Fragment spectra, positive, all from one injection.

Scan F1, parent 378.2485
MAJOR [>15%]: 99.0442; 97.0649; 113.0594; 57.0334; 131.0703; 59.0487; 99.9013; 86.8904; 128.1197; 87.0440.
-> Tentative composition C18H36NO7+. Estimated probability 0.82. The spectrum may be mixed. Observed at 2.7 min. Collision energy 30.

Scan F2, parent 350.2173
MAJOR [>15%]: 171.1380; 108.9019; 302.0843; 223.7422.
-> Tentative composition C16H32NO7+. This scan alone may not settle the call. Much of the strong signal is not assigned to this ion. The spectrum may be mixed. Observed at 2.8 min. Collision energy 30.

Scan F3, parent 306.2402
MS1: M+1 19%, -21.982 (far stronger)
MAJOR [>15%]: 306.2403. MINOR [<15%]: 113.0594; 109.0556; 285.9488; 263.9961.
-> The ion is C17H33NNaO2+. Another ion of the same compound would help confirm this. Observed at 2.7 min. Collision energy 30.

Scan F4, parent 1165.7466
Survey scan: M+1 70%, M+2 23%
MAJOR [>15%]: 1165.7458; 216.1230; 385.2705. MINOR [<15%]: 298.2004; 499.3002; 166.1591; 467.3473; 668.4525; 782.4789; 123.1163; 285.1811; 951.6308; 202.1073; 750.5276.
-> Low-mass fragments fit 166.1591 C11H20N+, 123.1163 C9H15+. No confident formula. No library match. Observed at 2.7 min. Collision energy 30.

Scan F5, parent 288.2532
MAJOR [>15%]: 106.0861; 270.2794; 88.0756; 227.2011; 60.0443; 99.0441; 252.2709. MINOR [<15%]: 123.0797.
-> Likely Lauryl diethanolamide, CCCCCCCCCCCC(=O)N(CCO)CCO or a close isomer (C16H33NO3, [M+H]+). Likely class: Fatty Acyls. Estimated probability 0.74. The spectrum may be mixed. Observed at 2.8 min. Collision energy 30.
Candidates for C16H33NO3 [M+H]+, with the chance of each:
  Lauryl diethanolamide, CCCCCCCCCCCC(=O)N(CCO)CCO, p=0.74
  something else, p=0.26

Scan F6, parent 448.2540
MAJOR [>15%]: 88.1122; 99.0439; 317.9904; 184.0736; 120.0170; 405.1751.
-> Low-mass fragments fit 99.0439 C5H7O2+, 88.1122 C5H14N+. No confident formula. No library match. The spectrum may be mixed. Observed at 2.8 min. Collision energy 30.

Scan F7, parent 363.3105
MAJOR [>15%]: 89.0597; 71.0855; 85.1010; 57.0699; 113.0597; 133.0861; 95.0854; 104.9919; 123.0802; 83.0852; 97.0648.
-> Likely 3,6,9,12-Tetraoxatetracosan-1-ol, CCCCCCCCCCCCOCCOCCOCCOCCO or a close isomer (C20H42O5, [M+H]+). Likely class: Organooxygen compounds. Estimated probability 0.84. The spectrum may be mixed. Observed at 2.7 min. Collision energy 30.
Candidates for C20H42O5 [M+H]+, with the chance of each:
  3,6,9,12-Tetraoxatetracosan-1-ol, CCCCCCCCCCCCOCCOCCOCCOCCO, p=0.84
  something else, p=0.16

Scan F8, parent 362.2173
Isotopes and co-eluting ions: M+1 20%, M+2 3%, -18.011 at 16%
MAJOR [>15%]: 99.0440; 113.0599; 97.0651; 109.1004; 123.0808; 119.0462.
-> Tentative composition C17H32NO7+. Estimated probability 0.64. Observed at 2.7 min. Collision energy 30.
Candidates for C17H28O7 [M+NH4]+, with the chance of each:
  [6-oxo-6-(2-prop-2-enoyloxyethoxy)hexyl] 6-hydroxyhexanoate, C=CC(=O)OCCOC(=O)CCCCCOC(=O)CCCCCO, p=0.12
  something else, p=0.88

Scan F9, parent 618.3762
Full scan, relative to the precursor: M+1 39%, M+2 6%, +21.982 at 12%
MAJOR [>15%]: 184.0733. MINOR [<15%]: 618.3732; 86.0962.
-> Tentative composition C31H57NO9P+. Likely class: Glycerophospholipids. Estimated probability 0.63. Observed at 2.8 min. Collision energy 30.

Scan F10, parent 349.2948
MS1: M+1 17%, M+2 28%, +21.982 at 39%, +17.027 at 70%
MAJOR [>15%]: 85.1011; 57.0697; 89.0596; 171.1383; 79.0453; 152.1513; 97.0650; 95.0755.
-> Likely formula C19H40O5 ([M+H]+, ion C19H41O5+). Estimated probability 0.75. Observed at 2.7 min. Collision energy 30.
Candidates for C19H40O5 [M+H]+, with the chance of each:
  2-[2-[2-(2-undecoxyethoxy)ethoxy]ethoxy]ethanol, CCCCCCCCCCCOCCOCCOCCOCCO, p=0.39
  1-dodecoxy-3-[2-(2-hydroxyethoxy)ethoxy]propan-2-ol, CCCCCCCCCCCCOCC(O)COCCOCCO, p=0.05
  something else, p=0.56

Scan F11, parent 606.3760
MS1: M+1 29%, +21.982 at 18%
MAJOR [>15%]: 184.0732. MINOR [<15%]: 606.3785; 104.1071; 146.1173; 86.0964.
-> Tentatively the lipid PC 22:2;O (C30H56NO9P, [M+H]+). Estimated probability 0.56. Observed at 2.8 min. Collision energy 30.

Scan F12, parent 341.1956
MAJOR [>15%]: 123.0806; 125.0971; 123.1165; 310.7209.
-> Tentative composition C18H29O6+. Estimated probability 0.72. The spectrum may be mixed. Observed at 2.7 min. Collision energy 30.

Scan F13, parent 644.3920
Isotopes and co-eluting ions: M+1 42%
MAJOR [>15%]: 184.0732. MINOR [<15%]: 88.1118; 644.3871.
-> Tentative composition C33H59NO9P+. Another ion of the same compound would help confirm this. Estimated probability 0.89. Observed at 2.7 min. Collision energy 30.

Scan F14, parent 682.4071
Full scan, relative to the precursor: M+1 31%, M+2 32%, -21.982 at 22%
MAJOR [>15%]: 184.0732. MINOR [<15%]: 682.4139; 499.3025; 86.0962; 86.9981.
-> Tentatively the lipid PS 30:4 (C36H62NO10P, [M+H-H2O]+). Estimated probability 0.65. Observed at 2.8 min. Collision energy 30.

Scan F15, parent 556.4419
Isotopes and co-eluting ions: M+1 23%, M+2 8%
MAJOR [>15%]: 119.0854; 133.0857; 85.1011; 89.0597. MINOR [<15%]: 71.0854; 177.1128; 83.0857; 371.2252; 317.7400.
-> Likely Octaethylene glycol monododecyl ether, CCCCCCCCCCCCOCCOCCOCCOCCOCCOCCOCCOCCO or a close isomer (C28H58O9, [M+NH4]+). Estimated probability 0.77. Observed at 2.7 min. Collision energy 30.
Candidates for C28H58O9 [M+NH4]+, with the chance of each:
  Octaethylene glycol monododecyl ether, CCCCCCCCCCCCOCCOCCOCCOCCOCCOCCOCCOCCO, p=0.77
  something else, p=0.23

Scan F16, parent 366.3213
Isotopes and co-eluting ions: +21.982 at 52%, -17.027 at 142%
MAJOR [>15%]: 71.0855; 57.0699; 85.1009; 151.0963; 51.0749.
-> Likely formula C19H40O5 ([M+NH4]+, ion C19H44NO5+). Estimated probability 0.72. Observed at 2.7 min. Collision energy 30.
Candidates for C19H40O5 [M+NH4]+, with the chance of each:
  2-[2-[2-(2-undecoxyethoxy)ethoxy]ethoxy]ethanol, CCCCCCCCCCCOCCOCCOCCOCCO, p=0.35
  something else, p=0.65

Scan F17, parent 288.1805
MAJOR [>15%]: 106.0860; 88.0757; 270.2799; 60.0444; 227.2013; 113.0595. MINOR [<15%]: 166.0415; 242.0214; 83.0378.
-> Tentative composition C14H26NO5+. Estimated probability 0.76. The spectrum may be mixed. Observed at 2.7 min. Collision energy 30.

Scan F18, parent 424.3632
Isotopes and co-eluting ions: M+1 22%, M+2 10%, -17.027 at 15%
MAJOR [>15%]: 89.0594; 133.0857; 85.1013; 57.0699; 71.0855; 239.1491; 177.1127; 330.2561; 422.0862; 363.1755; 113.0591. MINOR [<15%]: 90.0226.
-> Likely Laureth-5, CCCCCCCCCCCCOCCOCCOCCOCCOCCO or a close isomer (C22H46O6, [M+NH4]+). Estimated probability 0.71. Observed at 2.7 min. Collision energy 30.
Candidates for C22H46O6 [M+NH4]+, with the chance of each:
  Laureth-5, CCCCCCCCCCCCOCCOCCOCCOCCOCCO, p=0.71
  something else, p=0.29

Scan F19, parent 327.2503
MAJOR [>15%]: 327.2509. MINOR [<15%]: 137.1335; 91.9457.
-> The ion is C17H36NaO4+. Another ion of the same compound would help confirm this. The spectrum may be mixed. Observed at 2.7 min. Collision energy 30.

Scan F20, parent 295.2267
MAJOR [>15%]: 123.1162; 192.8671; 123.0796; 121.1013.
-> Tentative composition C18H31O3+. Estimated probability 0.90. The spectrum may be mixed. Observed at 2.8 min. Collision energy 30.

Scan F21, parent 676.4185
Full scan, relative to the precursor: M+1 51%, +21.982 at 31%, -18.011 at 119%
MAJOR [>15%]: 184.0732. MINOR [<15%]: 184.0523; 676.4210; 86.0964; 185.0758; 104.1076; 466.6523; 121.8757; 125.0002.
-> Probably PC 26:3;O2, C34H62NO10P, as [M+H]+. Estimated probability 0.86. Observed at 2.8 min. Collision energy 30.

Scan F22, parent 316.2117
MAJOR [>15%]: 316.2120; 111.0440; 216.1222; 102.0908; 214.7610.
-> Tentative composition C16H30NO5+. Estimated probability 0.90. The spectrum may be mixed. Observed at 2.7 min. Collision energy 30.
Candidates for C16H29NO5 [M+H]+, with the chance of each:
  COC(=O)CCC(=O)OCCN1C(C)(C)CC(O)CC1(C)C, p=0.26
  something else, p=0.74

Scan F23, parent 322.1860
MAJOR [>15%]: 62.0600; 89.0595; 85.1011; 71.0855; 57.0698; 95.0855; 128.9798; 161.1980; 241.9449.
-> Tentative composition C14H28NO7+. Another ion of the same compound would help confirm this. Estimated probability 0.61. The spectrum may be mixed. Observed at 2.8 min. Collision energy 30.

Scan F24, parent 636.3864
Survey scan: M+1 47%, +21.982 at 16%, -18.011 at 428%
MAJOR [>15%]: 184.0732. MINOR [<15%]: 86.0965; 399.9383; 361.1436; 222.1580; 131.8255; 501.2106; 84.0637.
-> Tentative composition C31H59NO10P+. Observed at 2.7 min. Collision energy 30.

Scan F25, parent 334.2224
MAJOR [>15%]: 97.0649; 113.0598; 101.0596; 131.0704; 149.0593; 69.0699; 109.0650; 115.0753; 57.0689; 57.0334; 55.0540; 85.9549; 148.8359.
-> Tentative composition C16H32NO6+. Estimated probability 0.75. The spectrum may be mixed. Observed at 2.8 min. Collision energy 30.

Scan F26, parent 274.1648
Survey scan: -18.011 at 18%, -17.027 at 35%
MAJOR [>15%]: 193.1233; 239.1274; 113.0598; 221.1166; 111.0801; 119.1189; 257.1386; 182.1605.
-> Neutral losses: NH3 to 257.1386, H2O + NH3 to 239.1274. Likely formula C13H20O5 ([M+NH4]+, ion C13H24NO5+). Estimated probability 0.94. Observed at 2.8 min. Collision energy 30.

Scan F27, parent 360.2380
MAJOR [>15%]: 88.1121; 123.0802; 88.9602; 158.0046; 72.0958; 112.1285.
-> Tentative composition C18H34NO6+. This scan alone may not settle the call. Estimated probability 0.80. The spectrum may be mixed. Observed at 2.8 min. Collision energy 30.

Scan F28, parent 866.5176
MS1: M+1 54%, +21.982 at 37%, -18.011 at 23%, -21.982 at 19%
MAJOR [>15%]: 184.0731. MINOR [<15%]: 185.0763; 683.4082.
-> Tentative composition C46H77NO12P+. Estimated probability 0.62. Observed at 2.8 min. Collision energy 30.
Candidates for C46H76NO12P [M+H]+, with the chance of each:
  CCC=CCC(O)C=CC=CC=CC=CC(O)C(O)CCCC(=O)OCC(COP(=O)([O-])OCC[N+](C)(C)C)OC(=O)CCCCCCCCc1oc(CCC)c(C)c1C, p=0.22
  CCC=CCC(O)C=CC=CC=CC=CC(O)C(O)CCCC(=O)OC(COC(=O)CCCCCCCCc1oc(CCC)c(C)c1C)COP(=O)([O-])OCC[N+](C)(C)C, p=0.20
  something else, p=0.58

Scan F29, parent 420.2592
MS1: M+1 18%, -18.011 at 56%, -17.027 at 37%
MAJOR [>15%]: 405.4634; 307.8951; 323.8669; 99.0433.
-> Tentative composition C20H38NO8+. This scan alone may not settle the call. Much of the strong signal is not assigned to this ion. Observed at 2.7 min. Collision energy 30.

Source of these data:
Organism or sample type: Caenorhabditis elegans
Acquired on: Thermo Orbitrap ID-X Tribrid
Genotype: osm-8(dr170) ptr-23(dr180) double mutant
Medium: NGM plates with OP50, 51 mM NaCl
Time: day 1 adult
Material: whole worms (day 1 adults)
Method: positive mode lipidomics, C18
Sample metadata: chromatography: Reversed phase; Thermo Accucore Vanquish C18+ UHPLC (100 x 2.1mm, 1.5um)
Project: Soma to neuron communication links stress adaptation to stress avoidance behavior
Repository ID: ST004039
